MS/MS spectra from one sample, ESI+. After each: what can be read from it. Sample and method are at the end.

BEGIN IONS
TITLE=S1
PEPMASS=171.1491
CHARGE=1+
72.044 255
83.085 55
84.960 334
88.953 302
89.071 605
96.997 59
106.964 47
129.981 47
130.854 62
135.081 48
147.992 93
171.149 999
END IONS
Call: Likely formula C9H18N2O ([M+H]+, ion C9H19N2O+). Estimated probability 0.82. tR 11.3 min.
Fragment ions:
72.044 = C3H6NO+
83.085 = C6H11+
89.071 = C3H9N2O+
171.149 = precursor
Structure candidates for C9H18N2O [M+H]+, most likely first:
25% 3-Cyclohexyl-1,1-dimethylurea, CN(C)C(=O)NC1CCCCC1
75% not listed

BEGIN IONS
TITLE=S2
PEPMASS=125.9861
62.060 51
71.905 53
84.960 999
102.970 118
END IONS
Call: Likely inorganic or metal-containing ion. Estimated probability 0.65. tR 11.5 min.

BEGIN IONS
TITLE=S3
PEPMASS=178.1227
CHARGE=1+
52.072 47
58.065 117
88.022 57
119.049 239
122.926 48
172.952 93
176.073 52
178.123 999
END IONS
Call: Likely formula C11H15NO ([M+H]+, ion C11H16NO+). This scan alone may not settle the call. Estimated probability 0.87. tR 11.3 min.
Fragment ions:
58.065 = C3H8N+
119.049 = C8H7O+
178.123 = precursor

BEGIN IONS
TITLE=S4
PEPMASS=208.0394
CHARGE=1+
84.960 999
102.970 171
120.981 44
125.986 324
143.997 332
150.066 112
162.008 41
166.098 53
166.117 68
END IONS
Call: Likely calcium adduct ion: CaC7H10N3O2+. Estimated probability 0.80. tR 11.3 min.

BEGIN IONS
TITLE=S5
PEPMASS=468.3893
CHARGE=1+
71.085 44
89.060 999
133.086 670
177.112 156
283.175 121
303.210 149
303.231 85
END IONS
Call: Likely formula C24H50O7 ([M+NH4]+, ion C24H54NO7+). Likely class: Organooxygen compounds. Estimated probability 0.87. tR 11.5 min.
Fragment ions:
71.085 = C5H11+
283.175 = C12H27O7+
Structure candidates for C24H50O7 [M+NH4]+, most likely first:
9% Hexaethylene glycol monododecyl ether, CCCCCCCCCCCCOCCOCCOCCOCCOCCOCCO
5% CCCCCCCCCCC(C)OCCOCCOCCOCCOCCOCCO (in silico)
4% CCCCCCCC(CCCC)OCCOCCOCCOCCOCCOCCO
82% not listed

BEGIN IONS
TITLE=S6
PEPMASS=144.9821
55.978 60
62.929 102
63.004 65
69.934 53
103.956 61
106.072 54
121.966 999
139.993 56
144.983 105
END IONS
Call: Likely inorganic or metal-containing ion. Estimated probability 0.80. tR 11.2 min.

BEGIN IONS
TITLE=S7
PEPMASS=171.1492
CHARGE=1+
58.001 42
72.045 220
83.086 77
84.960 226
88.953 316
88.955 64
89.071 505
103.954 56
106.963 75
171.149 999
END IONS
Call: [M+H]+ of C9H18N2O; best candidate, uncertain: 3-Cyclohexyl-1,1-dimethylurea, CN(C)C(=O)NC1CCCCC1. Estimated probability 0.53. tR 11.5 min.
Fragment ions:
72.045 = C3H6NO+
83.086 = C6H11+
89.071 = C3H9N2O+
171.149 = precursor
Structure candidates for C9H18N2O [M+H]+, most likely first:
53% 3-Cyclohexyl-1,1-dimethylurea, CN(C)C(=O)NC1CCCCC1
47% not listed

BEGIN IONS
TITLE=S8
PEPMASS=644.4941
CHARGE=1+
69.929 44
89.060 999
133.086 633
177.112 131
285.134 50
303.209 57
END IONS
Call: Likely formula C32H66O11 ([M+NH4]+, ion C32H70NO11+). Estimated probability 0.87. tR 11.4 min.
Fragment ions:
89.060 = C4H9O2+
133.086 = C6H13O3+
177.112 = C8H17O4+
Structure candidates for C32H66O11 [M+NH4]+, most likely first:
20% CCCCCCCCCCCCOCCOCCOCCOCCOCCOCCOCCOCCOCCOCCO
6% CC(C)CC(C)CC(CC(C)C)OCCOCCOCCOCCOCCOCCOCCOCCOCCOCCO
4% CCCCCCCCCCC(C)OCCOCCOCCOCCOCCOCCOCCOCCOCCOCCO (in silico)
70% not listed

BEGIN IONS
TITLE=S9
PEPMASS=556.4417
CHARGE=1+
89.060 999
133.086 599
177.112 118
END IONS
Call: Tentatively Octaethylene glycol monododecyl ether, CCCCCCCCCCCCOCCOCCOCCOCCOCCOCCOCCOCCO or a related isomer (C28H58O9, [M+NH4]+). Estimated probability 0.52. tR 11.4 min.
Fragment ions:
89.060 = C4H9O2+
133.086 = C6H13O3+
177.112 = C8H17O4+
Structure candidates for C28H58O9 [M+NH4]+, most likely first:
41% Octaethylene glycol monododecyl ether, CCCCCCCCCCCCOCCOCCOCCOCCOCCOCCOCCOCCO
59% not listed

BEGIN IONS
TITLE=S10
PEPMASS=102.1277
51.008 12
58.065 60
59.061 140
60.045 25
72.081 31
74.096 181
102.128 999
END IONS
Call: [M+H]+ of C6H15N, probably Triethylamine, CCN(CC)CC. Estimated probability 0.80. tR 11.5 min.
Fragment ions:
58.065 = C3H8N+
72.081 = C4H10N+
74.096 = C4H12N+
102.128 = precursor
Structure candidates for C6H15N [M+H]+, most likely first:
80% Triethylamine, CCN(CC)CC
20% not listed

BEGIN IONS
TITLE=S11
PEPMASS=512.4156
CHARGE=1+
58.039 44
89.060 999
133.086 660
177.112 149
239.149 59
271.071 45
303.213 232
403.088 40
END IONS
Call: Tentatively Dodecylheptaglycol, CCCCCCCCCCCCOCCOCCOCCOCCOCCOCCOCCO or a related isomer (C26H54O8, [M+NH4]+). Estimated probability 0.52. tR 11.5 min.
Fragment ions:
89.060 = C4H9O2+
133.086 = C6H13O3+
177.112 = C8H17O4+
239.149 = C10H23O6+
Structure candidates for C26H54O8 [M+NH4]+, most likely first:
33% Dodecylheptaglycol, CCCCCCCCCCCCOCCOCCOCCOCCOCCOCCOCCO
67% not listed

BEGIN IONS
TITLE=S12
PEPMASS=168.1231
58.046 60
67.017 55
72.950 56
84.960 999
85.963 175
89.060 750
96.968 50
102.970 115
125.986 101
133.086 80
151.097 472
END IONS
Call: Composition C6H18NO4+; not identified further. Some main peaks are unassigned, so the spectrum may be mixed. tR 11.2 min.

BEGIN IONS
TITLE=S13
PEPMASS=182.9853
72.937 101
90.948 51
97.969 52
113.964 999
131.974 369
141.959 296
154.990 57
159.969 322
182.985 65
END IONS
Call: Likely inorganic or metal-containing ion. Estimated probability 0.80. tR 11.3 min.

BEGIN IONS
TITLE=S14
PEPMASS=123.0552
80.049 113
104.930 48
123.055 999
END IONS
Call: Likely formula C6H6N2O ([M+H]+, ion C6H7N2O+). This scan alone may not settle the call. Estimated probability 0.91. tR 11.2 min.
Fragment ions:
80.049 = C5H6N+
123.055 = precursor
Structure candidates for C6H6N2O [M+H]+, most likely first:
30% Nicotinamide, NC(=O)c1cccnc1
28% Isonicotinamide, NC(=O)c1ccncc1
4% 4H-pyrrolo[1,2-e][1,2,5]oxadiazine, C1=NOc2cccn2C1
38% not listed

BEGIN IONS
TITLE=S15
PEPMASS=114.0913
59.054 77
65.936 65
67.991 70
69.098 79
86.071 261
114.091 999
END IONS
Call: Best ion formula, uncertain: C6H12NO+. tR 11.4 min.

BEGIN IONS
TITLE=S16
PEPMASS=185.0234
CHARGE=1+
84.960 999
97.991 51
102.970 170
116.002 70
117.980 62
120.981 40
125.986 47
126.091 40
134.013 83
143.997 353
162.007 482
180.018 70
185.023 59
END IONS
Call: Likely calcium adduct ion: CaC5H9N2O3+. Estimated probability 0.93. tR 11.2 min.

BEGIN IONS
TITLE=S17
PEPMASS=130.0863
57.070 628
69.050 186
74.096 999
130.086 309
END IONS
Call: Likely formula C6H11NO2 ([M+H]+, ion C6H12NO2+). Estimated probability 0.88. tR 11.3 min.
Fragment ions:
57.070 = C4H9+
74.096 = C4H12N+
130.086 = precursor

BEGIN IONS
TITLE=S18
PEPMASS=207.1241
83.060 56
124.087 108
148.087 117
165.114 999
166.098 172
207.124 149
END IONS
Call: Likely formula C10H14N4O ([M+H]+, ion C10H15N4O+). Estimated probability 0.81. tR 11.2 min.
Fragment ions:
83.060 = C4H7N2+
124.087 = C6H10N3+
148.087 = C8H10N3+
165.114 = C8H13N4+
166.098 = C8H12N3O+
207.124 = precursor

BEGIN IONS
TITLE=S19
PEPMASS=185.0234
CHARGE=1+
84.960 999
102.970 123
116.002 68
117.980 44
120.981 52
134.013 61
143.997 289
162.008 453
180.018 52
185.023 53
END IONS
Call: Likely calcium adduct ion: CaC5H9N2O3+. Estimated probability 0.93. tR 11.4 min.

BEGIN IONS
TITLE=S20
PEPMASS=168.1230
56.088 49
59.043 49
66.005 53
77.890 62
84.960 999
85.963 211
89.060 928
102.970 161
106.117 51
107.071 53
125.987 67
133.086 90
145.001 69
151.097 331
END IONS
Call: Composition C6H18NO4+; not identified further. Some main peaks are unassigned, so the spectrum may be mixed. tR 11.4 min.

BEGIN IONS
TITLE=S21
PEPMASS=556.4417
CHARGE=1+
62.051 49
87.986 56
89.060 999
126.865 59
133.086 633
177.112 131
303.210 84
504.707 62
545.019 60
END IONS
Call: Tentatively Octaethylene glycol monododecyl ether, CCCCCCCCCCCCOCCOCCOCCOCCOCCOCCOCCOCCO or a related isomer (C28H58O9, [M+NH4]+). Estimated probability 0.52. tR 11.2 min.
Fragment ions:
89.060 = C4H9O2+
133.086 = C6H13O3+
177.112 = C8H17O4+
Structure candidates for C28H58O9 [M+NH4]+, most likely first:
40% Octaethylene glycol monododecyl ether, CCCCCCCCCCCCOCCOCCOCCOCCOCCOCCOCCOCCO
60% not listed

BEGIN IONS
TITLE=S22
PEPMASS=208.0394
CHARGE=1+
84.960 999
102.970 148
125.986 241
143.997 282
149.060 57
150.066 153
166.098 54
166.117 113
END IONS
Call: Likely inorganic or metal-containing ion. Estimated probability 0.80. tR 11.4 min.

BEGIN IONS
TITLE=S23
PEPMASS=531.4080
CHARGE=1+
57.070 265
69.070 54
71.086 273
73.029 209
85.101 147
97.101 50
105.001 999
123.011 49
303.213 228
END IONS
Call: Likely CCCCCCCCCCCCOC(=O)CCSCCC(=O)OCCCCCCC(O)CCCCC or a close isomer (C30H58O5S, [M+H]+). Likely class: Carboxylic acids and derivatives. Estimated probability 0.83. tR 11.4 min.
Fragment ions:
57.070 = C4H9+
69.070 = C5H9+
71.086 = C5H11+
73.029 = C3H5O2+
85.101 = C6H13+
97.101 = C7H13+
105.001 = C3H5O2S+
123.011 = C3H7O3S+
Structure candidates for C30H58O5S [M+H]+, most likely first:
30% Didodecyl 3,3'-sulphinylbispropionate, CCCCCCCCCCCCOC(=O)CC[S+]([O-])CCC(=O)OCCCCCCCCCCCC
5% CCCCCCCCCCCCOC(=O)CCSCCC(=O)OCCCCCCC(O)CCCCC
4% CCCCCCCCCCCCOC(=O)CCSCC(O)C(=O)OCCCCCCCCCCCC
3% CC(C)CCCCCCCCCOC(=O)CC[S+]([O-])CCC(=O)OCCCCCCCCCC(C)C (in silico)
3% CCCCCCCCCCCCOC(=O)CCSCCC(=O)OCCCCCCCCCCCCO (in silico)
55% not listed

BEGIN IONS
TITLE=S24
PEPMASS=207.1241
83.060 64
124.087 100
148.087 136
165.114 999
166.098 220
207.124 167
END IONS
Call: Likely formula C10H14N4O ([M+H]+, ion C10H15N4O+). Estimated probability 0.81. tR 11.3 min.
Fragment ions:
83.060 = C4H7N2+
124.087 = C6H10N3+
148.087 = C8H10N3+
165.114 = C8H13N4+
166.098 = C8H12N3O+
207.124 = precursor

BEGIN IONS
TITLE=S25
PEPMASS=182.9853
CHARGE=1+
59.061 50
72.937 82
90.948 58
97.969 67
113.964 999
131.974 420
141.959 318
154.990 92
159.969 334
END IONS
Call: Likely inorganic or metal-containing ion. Estimated probability 0.80. tR 11.4 min.

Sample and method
Species: Komagataella phaffii
Instrument: Q Exactive HF
Preparation in this study: HILIC separation on ACQUITY UPLC BEH Amide column (2.1x100 mm, 1.7 um); A: water, 10 mM ammonium formate, 0.1% formic acid; B: 80% acetonitrile, same additives; Q Exactive HF, data-dependent MS/MS.
Sample metadata: method: HILIC BEH Amide, positive mode, ddMS2, Q Exactive HF; carbon isotope: 12C (unlabelled)
Title: Komagataella phaffii metabolites BEH Amide 10mM HCOONH4 15min
Accession: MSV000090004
